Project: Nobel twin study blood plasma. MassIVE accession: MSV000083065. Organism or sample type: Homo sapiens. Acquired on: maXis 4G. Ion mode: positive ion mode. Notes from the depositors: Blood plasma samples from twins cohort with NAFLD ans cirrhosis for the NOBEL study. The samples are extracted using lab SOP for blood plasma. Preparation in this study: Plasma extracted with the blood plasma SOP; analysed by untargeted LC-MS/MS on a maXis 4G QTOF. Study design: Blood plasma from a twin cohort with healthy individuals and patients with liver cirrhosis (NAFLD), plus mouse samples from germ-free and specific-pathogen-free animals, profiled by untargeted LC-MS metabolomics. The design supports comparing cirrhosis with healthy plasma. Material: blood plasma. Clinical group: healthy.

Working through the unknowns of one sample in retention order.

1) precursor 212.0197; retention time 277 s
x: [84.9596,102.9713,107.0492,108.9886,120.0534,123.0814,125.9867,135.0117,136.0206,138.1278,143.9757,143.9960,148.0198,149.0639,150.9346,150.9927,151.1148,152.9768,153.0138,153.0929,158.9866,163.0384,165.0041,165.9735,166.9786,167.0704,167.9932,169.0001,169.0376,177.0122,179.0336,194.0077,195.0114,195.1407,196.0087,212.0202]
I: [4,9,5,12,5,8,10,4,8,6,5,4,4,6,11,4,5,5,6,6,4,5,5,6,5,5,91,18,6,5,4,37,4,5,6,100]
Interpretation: Neutral losses: H2O to 194.0077. Ion C9H10NOS2+, likely [M+H]+ of C9H9NOS2; structure open. Estimated probability 0.82.
Possible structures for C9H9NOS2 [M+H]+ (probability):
- 2-(1,3-benzothiazol-2-ylsulfanyl)ethanol, OCCSc1nc2ccccc2s1 (0.38)
- something else (0.62)

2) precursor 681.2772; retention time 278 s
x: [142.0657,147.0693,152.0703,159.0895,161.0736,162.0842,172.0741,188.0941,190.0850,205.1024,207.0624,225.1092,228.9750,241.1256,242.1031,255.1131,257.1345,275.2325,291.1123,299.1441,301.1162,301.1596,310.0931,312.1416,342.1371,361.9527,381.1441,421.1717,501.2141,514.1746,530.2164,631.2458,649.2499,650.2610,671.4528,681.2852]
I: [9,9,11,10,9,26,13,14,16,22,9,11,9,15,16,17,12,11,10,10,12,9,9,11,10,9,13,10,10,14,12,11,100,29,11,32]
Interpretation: Neutral losses: CH4O to 649.2499. Small ions: 152.0703 C8H10NO2+. No formula scored well. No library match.

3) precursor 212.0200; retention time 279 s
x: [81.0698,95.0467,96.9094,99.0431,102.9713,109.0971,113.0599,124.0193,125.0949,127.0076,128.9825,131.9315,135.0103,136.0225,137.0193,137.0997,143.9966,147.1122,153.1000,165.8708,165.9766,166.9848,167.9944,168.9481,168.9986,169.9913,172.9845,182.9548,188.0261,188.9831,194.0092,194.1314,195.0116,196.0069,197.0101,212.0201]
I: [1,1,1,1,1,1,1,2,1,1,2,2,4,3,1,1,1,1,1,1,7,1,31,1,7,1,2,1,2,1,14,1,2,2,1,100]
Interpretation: Neutral losses: H2O to 194.0092, C2H6O to 165.9766. Ion formula C9H10NOS2+; adduct and structure open. This scan alone may not settle the call.

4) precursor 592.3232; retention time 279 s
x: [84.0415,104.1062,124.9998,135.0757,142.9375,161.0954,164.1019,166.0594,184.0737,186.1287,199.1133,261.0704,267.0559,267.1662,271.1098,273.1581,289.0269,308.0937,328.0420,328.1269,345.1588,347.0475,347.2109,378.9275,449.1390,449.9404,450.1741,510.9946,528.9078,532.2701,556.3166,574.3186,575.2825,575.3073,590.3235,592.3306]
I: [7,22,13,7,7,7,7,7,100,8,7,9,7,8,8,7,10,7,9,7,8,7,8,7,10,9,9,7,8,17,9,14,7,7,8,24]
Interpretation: Assigned ions: 328.0420 C9H15NO10P+, 161.0954 C11H13O+, 124.9998 C2H6O4P+, 104.1062 C5H14NO+. Ion formula probably C28H51NO10P+.

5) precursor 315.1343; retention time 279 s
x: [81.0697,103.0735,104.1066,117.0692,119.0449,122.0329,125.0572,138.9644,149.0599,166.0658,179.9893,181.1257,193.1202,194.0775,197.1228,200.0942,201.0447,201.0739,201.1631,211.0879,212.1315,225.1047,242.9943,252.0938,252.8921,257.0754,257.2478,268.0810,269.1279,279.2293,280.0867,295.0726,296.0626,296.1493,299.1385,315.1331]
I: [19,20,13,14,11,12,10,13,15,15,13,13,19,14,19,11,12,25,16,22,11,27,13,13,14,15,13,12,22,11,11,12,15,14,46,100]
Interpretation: Neutral losses: CH2O2 to 269.1279. Ion formula probably C17H19N2O4+. This scan alone may not settle the call.

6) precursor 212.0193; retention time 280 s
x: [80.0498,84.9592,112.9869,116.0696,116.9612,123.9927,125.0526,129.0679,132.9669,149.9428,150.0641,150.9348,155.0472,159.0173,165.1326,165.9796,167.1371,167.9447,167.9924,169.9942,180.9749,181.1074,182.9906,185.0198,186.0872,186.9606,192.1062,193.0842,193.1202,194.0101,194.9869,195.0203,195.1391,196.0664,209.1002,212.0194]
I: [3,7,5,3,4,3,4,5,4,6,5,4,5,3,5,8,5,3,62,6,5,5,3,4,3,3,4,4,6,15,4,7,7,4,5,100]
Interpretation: Main product ions: 167.9924 C7H6NS2+, 80.0498 C5H6N+. Ion formula probably C9H10NOS2+. Estimated probability 0.58.
Possible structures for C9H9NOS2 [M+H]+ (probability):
- 2-(1,3-benzothiazol-2-ylsulfanyl)ethanol, OCCSc1nc2ccccc2s1 (0.38)
- something else (0.62)

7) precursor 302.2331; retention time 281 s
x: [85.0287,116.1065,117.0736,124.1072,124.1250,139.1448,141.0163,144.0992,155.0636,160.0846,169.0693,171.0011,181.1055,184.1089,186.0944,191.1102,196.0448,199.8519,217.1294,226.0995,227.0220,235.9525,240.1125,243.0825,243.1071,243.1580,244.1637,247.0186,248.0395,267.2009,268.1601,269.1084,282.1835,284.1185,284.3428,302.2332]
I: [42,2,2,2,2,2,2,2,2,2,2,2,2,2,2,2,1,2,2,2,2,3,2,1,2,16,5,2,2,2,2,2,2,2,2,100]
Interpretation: Neutral losses: C3H9N to 243.1580. Ion formula probably C16H32NO4+. Estimated probability 0.82.

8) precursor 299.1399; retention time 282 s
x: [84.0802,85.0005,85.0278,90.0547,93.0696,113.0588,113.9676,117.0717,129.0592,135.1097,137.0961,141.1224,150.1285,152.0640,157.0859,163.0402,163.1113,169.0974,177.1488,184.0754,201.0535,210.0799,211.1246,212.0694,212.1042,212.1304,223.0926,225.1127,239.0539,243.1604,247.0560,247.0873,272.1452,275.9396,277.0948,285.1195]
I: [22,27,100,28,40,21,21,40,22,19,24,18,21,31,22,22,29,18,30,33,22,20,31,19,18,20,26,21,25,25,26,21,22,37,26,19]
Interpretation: Small ions: 163.1113 C11H15O+, 93.0696 C7H9+, 85.0278 C4H5O2+. No formula scored well. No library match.

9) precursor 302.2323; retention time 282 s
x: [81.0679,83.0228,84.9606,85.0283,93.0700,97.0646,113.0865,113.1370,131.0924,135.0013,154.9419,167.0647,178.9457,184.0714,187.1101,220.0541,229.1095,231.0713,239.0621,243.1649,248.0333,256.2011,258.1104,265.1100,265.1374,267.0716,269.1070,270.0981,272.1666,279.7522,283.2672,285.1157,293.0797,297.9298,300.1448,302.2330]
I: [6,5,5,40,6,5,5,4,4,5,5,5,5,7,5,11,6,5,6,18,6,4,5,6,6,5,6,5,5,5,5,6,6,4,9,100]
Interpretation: Ion formula probably C16H32NO4+.

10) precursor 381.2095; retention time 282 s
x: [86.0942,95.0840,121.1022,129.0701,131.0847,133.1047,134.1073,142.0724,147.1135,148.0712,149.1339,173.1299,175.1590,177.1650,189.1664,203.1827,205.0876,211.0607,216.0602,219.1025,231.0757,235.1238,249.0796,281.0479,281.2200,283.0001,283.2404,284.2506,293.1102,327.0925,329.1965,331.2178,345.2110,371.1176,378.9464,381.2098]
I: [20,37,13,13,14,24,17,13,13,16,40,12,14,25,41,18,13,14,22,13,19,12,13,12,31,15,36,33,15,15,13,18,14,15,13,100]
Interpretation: Main product ions: 283.2404 C21H31+, 189.1664 C11H25S+, 133.1047 C7H17S+. Ion formula probably C21H33O4S+.

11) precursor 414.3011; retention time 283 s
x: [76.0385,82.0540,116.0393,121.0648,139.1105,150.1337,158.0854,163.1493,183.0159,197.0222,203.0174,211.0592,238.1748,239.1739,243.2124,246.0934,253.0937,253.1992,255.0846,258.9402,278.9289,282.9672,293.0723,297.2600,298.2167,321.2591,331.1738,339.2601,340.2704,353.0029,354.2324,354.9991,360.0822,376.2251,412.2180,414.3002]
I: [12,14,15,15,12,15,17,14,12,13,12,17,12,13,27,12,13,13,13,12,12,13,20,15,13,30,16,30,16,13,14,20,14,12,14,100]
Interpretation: Ion formula C26H40NO3+; adduct and structure open. This scan alone may not settle the call. Some main peaks are unassigned, so the spectrum may be mixed.

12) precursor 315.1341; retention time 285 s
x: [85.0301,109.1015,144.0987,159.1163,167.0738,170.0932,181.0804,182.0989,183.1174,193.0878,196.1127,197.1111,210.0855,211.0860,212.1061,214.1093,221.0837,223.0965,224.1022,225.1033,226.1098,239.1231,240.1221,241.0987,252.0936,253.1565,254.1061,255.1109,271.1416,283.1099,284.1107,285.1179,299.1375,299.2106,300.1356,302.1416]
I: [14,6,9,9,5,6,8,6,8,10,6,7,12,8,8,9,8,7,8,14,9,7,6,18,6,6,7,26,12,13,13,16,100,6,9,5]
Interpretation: Fragments: 255.1109 C15H15N2O2+, 159.1163 C12H15+. Ion formula probably C17H19N2O4+.

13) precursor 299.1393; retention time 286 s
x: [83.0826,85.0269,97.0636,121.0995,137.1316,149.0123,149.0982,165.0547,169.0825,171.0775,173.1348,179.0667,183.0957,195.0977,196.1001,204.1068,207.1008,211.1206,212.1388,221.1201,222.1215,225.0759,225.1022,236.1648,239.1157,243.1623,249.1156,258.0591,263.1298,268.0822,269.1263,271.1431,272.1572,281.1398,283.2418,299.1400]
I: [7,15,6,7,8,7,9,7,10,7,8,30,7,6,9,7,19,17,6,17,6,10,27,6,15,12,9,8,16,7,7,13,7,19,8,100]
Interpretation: Neutral losses: CO to 271.1431. Small ions: 137.1316 C10H17+. No formula scored well. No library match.

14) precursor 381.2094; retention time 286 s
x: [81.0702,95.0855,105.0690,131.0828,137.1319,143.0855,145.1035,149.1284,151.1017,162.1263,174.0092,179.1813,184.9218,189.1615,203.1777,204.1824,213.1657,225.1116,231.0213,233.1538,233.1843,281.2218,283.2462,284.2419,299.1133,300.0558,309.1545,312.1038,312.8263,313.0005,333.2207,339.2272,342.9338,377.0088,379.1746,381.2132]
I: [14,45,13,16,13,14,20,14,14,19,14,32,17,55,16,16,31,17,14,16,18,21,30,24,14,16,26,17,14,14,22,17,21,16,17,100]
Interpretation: Small ions: 149.1284 C6H17N2O2+, 143.0855 C11H11+, 95.0855 C7H11+. No formula scored well. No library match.

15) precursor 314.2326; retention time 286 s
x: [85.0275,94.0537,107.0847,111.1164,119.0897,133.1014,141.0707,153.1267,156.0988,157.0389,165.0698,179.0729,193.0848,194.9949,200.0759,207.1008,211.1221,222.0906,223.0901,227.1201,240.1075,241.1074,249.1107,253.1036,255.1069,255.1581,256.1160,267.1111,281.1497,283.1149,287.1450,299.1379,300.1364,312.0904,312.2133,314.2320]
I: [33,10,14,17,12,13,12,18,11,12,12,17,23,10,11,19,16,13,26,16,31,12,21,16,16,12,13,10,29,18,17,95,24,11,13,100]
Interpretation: Neutral losses: C3H9N to 255.1581. Ion formula C17H32NO4+; adduct and structure open. This scan alone may not settle the call. Some main peaks are unassigned, so the spectrum may be mixed.

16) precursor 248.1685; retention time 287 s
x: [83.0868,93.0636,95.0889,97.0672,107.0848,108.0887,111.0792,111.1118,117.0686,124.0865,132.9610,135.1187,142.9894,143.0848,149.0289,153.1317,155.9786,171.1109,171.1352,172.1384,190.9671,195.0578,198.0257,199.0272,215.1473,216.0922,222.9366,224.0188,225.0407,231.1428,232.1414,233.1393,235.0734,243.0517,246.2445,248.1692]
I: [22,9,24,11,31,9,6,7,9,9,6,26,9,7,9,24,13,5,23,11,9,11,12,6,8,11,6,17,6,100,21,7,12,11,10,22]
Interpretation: Ion formula probably C12H26NO2S+. This scan alone may not settle the call. Some main peaks are unassigned, so the spectrum may be mixed.
